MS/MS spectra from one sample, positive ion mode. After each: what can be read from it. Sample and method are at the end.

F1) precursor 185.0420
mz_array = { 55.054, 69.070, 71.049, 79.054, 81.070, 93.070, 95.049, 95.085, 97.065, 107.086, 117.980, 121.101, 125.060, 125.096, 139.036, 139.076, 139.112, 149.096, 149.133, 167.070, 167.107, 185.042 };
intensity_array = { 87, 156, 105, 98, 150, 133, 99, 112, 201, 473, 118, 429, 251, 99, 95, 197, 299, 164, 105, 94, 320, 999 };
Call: Ion formula C6H10NaO5+; adduct and structure open. This ion alone may not settle the call. Some main peaks are unassigned, so the spectrum may be mixed. Elutes at 6.0 min.

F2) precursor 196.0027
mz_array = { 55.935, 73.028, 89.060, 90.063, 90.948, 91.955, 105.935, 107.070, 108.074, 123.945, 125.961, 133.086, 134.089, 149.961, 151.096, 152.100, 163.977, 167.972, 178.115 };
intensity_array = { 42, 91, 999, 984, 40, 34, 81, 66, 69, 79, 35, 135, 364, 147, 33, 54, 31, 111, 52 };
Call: Reads as inorganic or metal-containing ion. A better scan would help confirm this. Elutes at 6.0 min.

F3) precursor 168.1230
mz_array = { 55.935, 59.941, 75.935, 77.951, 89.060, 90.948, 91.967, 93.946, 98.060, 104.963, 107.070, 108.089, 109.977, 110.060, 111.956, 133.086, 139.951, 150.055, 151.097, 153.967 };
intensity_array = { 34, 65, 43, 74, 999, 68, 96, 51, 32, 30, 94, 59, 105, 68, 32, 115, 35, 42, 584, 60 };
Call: Tentatively Triethylene glycol, OCCOCCOCCO (C6H14O4, [M+NH4]+). Class: Organooxygen compounds. Elutes at 6.0 min.
Possible structures for C6H14O4 [M+NH4]+ (probability): Triethylene glycol, OCCOCCOCCO (0.52); other (0.48)
Assigned peaks: m/z 89.060 C4H9O2+ loss of C2H9NO2; m/z 107.070 C4H11O3+ loss of C2H7NO; m/z 133.086 C6H13O3+ loss of H2O + NH3; m/z 151.097 C6H15O4+ loss of NH3

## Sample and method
Instrument: Q Exactive HF
Run details: run type: pooled QC; method: reverse phase, positive mode, data dependent acquisition, Q Exactive HF
Data set: Komagataella phaffii metabolites RP MeOH
